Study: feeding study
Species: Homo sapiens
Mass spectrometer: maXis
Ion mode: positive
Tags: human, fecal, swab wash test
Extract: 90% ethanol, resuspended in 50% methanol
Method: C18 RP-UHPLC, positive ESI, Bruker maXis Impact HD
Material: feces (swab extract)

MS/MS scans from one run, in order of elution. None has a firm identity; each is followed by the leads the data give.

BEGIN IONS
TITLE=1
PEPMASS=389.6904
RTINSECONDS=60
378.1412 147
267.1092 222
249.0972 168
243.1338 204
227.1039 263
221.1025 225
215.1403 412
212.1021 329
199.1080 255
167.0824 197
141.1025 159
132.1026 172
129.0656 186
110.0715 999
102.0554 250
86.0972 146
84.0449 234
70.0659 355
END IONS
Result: Low-mass fragments fit 132.1026 C6H14NO2+, 129.0656 C5H9N2O2+, 102.0554 C4H8NO2+, 86.0972 C5H12N+, 84.0449 C4H6NO+, 70.0659 C4H8N+.

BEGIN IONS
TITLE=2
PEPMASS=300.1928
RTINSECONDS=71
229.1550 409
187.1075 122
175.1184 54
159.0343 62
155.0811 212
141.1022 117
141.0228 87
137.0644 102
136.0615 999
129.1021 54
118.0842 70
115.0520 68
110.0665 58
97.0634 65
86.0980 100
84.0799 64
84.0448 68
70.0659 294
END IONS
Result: Best ion formula, uncertain: C14H26N3O4+.
Ranked candidates for C14H25N3O4 [M+H]+: Ala-Pro-Ile, CCC(C)C(NC(=O)C1CCCN1C(=O)C(C)N)C(=O)O 7%; Ala-Pro-Leu, CC(C)CC(NC(=O)C1CCCN1C(=O)C(C)N)C(=O)O 4%; none of these 89%
Peak formulas, by exact mass: 229.1550 = C11H21N2O3+ (loss of C3H5NO); 187.1075 = C8H15N2O3+; 155.0811 = C7H11N2O2+; 141.1022 = C7H13N2O+; 136.0615 = C4H10NO4+; 129.1021 = C6H13N2O+; 84.0799 = C5H10N+; 84.0448 = C4H6NO+; 70.0659 = C4H8N+

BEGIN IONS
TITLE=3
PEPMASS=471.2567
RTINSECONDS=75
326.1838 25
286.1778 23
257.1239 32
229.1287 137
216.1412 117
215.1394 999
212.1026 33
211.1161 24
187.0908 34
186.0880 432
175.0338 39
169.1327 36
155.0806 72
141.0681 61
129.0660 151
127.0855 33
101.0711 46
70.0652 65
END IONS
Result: Best ion formula, uncertain: C20H35N6O7+. The call may need more than this one scan.
Peak formulas, by exact mass: 229.1287 = C9H17N4O3+; 215.1394 = C10H19N2O3+; 186.0880 = C7H12N3O3+; 129.0660 = C5H9N2O2+; 101.0711 = C4H9N2O+; 70.0652 = C4H8N+

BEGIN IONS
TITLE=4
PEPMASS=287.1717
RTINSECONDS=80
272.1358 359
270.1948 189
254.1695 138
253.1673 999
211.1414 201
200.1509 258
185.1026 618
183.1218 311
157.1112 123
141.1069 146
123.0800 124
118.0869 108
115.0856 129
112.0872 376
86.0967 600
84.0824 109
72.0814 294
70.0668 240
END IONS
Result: Tentative formulas, best first: C12H23N4O4+ (score 0.21, explains 58%). Low-mass fragments fit 118.0869 C5H12NO2+, 115.0856 C5H11N2O+, 86.0967 C5H12N+, 72.0814 C4H10N+.

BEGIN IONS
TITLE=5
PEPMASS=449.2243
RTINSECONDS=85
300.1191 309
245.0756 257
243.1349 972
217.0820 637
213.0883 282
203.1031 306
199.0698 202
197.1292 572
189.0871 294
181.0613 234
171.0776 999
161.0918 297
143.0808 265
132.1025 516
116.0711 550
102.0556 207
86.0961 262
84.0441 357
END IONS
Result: Likely formula C18H32N4O9 ([M+H]+, ion C18H33N4O9+).
Ranked candidates for C18H32N4O9 [M+H]+: CC(C)CC(NC(=O)C(CCC(=O)O)NC(=O)C(NC(=O)C(N)CO)C(C)O)C(=O)O (in silico) 11%; CCC(C)C(NC(=O)C(CCC(=O)O)NC(=O)C(NC(=O)C(N)CO)C(C)O)C(=O)O (in silico) 5%; none of these 84%
Peak formulas, by exact mass: 300.1191 = C12H18N3O6+; 245.0756 = C9H13N2O6+; 243.1349 = C11H19N2O4+; 217.0820 = C8H13N2O5+; 213.0883 = C9H13N2O4+; 203.1031 = C8H15N2O4+; 197.1292 = C10H17N2O2+; 189.0871 = C7H13N2O4+; 181.0613 = C8H9N2O3+; 171.0776 = C7H11N2O3+; 161.0918 = C6H13N2O3+; 143.0808 = C6H11N2O2+; 132.1025 = C6H14NO2+; 116.0711 = C5H10NO2+; 102.0556 = C4H8NO2+; 86.0961 = C5H12N+; 84.0441 = C4H6NO+

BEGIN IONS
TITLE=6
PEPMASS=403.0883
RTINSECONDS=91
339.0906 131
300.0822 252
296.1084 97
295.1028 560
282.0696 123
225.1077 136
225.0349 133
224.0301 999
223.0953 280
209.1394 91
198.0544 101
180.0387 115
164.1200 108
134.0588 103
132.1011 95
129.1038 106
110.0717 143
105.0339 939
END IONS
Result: Not annotated.

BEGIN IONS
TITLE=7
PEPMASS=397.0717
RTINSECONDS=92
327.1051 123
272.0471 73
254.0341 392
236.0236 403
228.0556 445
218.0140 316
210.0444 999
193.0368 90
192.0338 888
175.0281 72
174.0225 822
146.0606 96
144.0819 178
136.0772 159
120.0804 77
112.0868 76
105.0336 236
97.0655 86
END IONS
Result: Tentative formulas, best first: C18H19Cl2N2O4+ (score 0.08, explains 93%). Low-mass fragments fit 144.0819 C10H10N+, 120.0804 C8H10N+, 97.0655 C6H9O+.

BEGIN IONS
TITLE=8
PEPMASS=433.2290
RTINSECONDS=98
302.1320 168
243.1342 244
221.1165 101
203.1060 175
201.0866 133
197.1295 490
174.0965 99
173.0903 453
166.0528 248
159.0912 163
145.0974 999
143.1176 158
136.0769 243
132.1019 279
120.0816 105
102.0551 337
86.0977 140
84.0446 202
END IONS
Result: Low-mass fragments fit 159.0912 C10H11N2+, 136.0769 C8H10NO+, 120.0816 C8H10N+, 102.0551 C4H8NO2+, 84.0446 C4H6NO+.
